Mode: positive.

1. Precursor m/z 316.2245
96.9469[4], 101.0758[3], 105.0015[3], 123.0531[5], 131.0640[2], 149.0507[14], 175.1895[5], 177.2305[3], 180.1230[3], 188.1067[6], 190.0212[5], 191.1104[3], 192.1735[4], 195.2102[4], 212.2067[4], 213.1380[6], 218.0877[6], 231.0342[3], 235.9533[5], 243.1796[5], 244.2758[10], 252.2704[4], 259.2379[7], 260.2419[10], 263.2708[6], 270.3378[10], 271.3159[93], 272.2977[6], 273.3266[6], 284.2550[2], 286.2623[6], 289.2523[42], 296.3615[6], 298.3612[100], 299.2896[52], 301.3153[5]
Best ion formula, uncertain: C18H31NNaO2+. Another ion of the same compound would help confirm this. Some main peaks are unassigned, so the spectrum may be mixed. Retention time: 12.3 min.

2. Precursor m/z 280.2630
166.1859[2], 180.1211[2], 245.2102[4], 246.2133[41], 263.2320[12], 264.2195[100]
The ion is C18H34NO+. A better scan would help confirm this. Some main peaks are unassigned, so the spectrum may be mixed. Retention time: 12.3 min.

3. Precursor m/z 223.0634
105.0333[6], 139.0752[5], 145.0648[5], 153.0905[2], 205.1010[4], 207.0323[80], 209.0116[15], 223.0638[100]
Likely siloxane background ion. Estimated probability 0.95. Retention time: 12.3 min.

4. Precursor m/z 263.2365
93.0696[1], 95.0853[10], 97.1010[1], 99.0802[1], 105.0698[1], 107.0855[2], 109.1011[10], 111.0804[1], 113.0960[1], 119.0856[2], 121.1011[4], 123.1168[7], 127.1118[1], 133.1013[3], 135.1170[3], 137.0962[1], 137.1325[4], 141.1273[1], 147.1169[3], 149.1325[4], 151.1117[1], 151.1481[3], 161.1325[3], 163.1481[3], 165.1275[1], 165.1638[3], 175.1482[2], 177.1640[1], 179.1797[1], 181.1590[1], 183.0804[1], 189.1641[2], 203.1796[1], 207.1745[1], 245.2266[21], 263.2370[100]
Probably FA 18:2, C18H32O2, as [M+H-H2O]+. Estimated probability 0.72. Retention time: 12.4 min.
Annotated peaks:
  m/z 263.2370 C18H31O+ (precursor)
  m/z 245.2266 C18H29+
  m/z 207.1745 C14H23O+
  m/z 189.1641 C14H21+
  m/z 179.1797 C13H23+
  m/z 177.1640 C13H21+
  m/z 175.1482 C13H19+
  m/z 165.1638 C12H21+
  m/z 163.1481 C12H19+
  m/z 161.1325 C12H17+
  m/z 151.1481 C11H19+
  m/z 149.1325 C11H17+
  m/z 147.1169 C11H15+
  m/z 141.1273 C9H17O+
  m/z 137.1325 C10H17+
  m/z 135.1170 C10H15+
  m/z 133.1013 C10H13+
  m/z 127.1118 C8H15O+
  m/z 123.1168 C9H15+
  m/z 121.1011 C9H13+
  m/z 119.0856 C9H11+
  m/z 113.0960 C7H13O+
  m/z 109.1011 C8H13+
  m/z 107.0855 C8H11+
  m/z 105.0698 C8H9+
  m/z 99.0802 C6H11O+
  m/z 97.1010 C7H13+
  m/z 95.0853 C7H11+
  m/z 93.0696 C7H9+

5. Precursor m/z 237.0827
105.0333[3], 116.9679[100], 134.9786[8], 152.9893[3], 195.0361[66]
Probably not a sample metabolite as such: calcium adduct ion, CaC8H21O3S+. Estimated probability 0.93. Retention time: 12.5 min.

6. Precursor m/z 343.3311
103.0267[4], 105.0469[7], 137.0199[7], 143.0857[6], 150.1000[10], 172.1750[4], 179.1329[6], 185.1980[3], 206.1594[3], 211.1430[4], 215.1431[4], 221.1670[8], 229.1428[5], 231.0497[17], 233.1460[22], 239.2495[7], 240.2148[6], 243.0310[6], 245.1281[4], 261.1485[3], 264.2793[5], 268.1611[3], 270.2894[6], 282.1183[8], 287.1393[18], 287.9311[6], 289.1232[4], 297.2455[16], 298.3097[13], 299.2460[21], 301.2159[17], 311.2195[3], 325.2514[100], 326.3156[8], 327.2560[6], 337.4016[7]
Best ion formula, uncertain: C20H43N2O2+. A better scan would help confirm this. Some main peaks are unassigned, so the spectrum may be mixed. Retention time: 12.5 min.

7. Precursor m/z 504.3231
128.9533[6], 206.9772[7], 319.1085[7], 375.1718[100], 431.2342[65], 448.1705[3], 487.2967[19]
Best ion formula, uncertain: C29H47NO4P+. Estimated probability 0.59. Retention time: 12.6 min.
Chance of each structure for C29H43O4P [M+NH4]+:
  CC(C)(C)c1cc2c(c(C(C)(C)C)c1)OP(=O)(O)Oc1c(cc(C(C)(C)C)cc1C(C)(C)C)C2 (0.47)
  other (0.53)
Annotated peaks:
  m/z 487.2967 C29H44O4P+
  m/z 431.2342 C25H36O4P+
  m/z 375.1718 C21H28O4P+
  m/z 319.1085 C17H20O4P+

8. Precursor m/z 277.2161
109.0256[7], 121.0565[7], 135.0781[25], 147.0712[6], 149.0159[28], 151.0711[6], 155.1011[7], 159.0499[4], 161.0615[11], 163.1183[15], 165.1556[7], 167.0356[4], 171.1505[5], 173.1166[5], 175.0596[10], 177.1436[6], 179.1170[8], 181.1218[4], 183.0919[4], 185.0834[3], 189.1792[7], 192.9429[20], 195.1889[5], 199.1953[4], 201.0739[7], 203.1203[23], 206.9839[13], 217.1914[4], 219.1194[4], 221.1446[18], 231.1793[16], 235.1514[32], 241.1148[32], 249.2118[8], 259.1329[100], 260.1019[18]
The ion is C18H29O2+. A better scan would help confirm this. Some main peaks are unassigned, so the spectrum may be mixed. Retention time: 12.6 min.

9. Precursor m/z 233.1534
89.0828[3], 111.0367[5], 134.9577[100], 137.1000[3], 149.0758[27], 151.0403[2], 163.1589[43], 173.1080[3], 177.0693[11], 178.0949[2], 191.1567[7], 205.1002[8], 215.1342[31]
Best ion formula, uncertain: C15H21O2+. A better scan would help confirm this. Some main peaks are unassigned, so the spectrum may be mixed. Retention time: 12.6 min.

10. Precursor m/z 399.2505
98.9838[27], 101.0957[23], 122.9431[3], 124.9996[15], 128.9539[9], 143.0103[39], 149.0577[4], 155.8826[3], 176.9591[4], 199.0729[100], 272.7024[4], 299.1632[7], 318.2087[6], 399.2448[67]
[M+H]+ of C18H39O7P, probably Tri(butoxyethyl)phosphate, CCCCOCCOP(=O)(OCCOCCCC)OCCOCCCC. Likely class: Organic phosphoric acids and derivatives. Estimated probability 0.88. Retention time: 12.7 min.
Chance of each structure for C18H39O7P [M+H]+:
  Tri(butoxyethyl)phosphate, CCCCOCCOP(=O)(OCCOCCCC)OCCOCCCC (0.88)
  other (0.12)
Annotated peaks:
  m/z 199.0729 C6H16O5P+
  m/z 143.0103 C2H8O5P+
  m/z 124.9996 C2H6O4P+
  m/z 101.0957 C6H13O+ from *CCOCCCC
  m/z 98.9838 H4O4P+

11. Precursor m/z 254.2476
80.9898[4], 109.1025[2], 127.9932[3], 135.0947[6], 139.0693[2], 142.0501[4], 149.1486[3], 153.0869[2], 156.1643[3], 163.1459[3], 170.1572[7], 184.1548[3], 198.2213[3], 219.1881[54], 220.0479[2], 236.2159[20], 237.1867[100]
The ion is C16H32NO+. A better scan would help confirm this. Some main peaks are unassigned, so the spectrum may be mixed. Retention time: 12.7 min.

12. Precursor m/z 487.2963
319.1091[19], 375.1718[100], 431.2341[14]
[M+H]+ of C29H43O4P; best candidate, uncertain: CC(C)(C)c1cc2c(c(C(C)(C)C)c1)OP(=O)(O)Oc1c(cc(C(C)(C)C)cc1C(C)(C)C)C2. Likely class: Organic phosphoric acids and derivatives. Estimated probability 0.53. Retention time: 12.7 min.
Chance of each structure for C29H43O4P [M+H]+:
  CC(C)(C)c1cc2c(c(C(C)(C)C)c1)OP(=O)(O)Oc1c(cc(C(C)(C)C)cc1C(C)(C)C)C2 (0.53)
  CC(C)(C)c1ccc2c(C(C)(C)C)c1Cc1c(C(C)(C)C)ccc(c1C(C)(C)C)OP(=O)(O)O2 (0.04)
  COP1(=O)Oc2c(cc(C(C)(C)C)cc2C(C)(C)C)-c2cc(C(C)(C)C)cc(C(C)(C)C)c2O1 (0.04)
  CC(C)(C)c1cc2c(c(C(C)(C)C)c1)Cc1c(cc(C(C)(C)C)cc1C(C)(C)C)OP(=O)(O)O2 (0.04)
  other (0.35)
Annotated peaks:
  m/z 431.2341 C25H36O4P+
  m/z 375.1718 C21H28O4P+
  m/z 319.1091 C17H20O4P+

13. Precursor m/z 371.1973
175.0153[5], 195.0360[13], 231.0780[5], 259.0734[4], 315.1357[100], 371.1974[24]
Losses from the precursor: C4H8 to 315.1357. Formula candidates: C19H32O5P+ (90% of fragment height). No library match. Retention time: 12.8 min.

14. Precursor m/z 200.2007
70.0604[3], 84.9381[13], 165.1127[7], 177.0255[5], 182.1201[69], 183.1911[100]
The ion is C12H26NO+. Some main peaks are unassigned, so the spectrum may be mixed. Retention time: 12.8 min.

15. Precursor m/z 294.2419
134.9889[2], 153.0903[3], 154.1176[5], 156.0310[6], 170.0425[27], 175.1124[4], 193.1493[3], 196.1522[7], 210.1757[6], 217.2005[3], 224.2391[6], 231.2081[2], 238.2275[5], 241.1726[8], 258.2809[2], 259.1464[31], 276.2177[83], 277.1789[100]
Best ion formula, uncertain: C18H32NO2+. Some main peaks are unassigned, so the spectrum may be mixed. Retention time: 12.9 min.

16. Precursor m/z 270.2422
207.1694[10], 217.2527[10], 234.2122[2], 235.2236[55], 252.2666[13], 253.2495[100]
The ion is C16H32NO2+. Some main peaks are unassigned, so the spectrum may be mixed. Retention time: 12.9 min.

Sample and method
Species: Homo sapiens
MS platform: LTQ Orbitrap Velos
Treatment: MERS-CoV delta16 mutant infection
Material: Calu-3 2B4 cells
Method: lipidomics, positive mode
Time: 18 hours
Project: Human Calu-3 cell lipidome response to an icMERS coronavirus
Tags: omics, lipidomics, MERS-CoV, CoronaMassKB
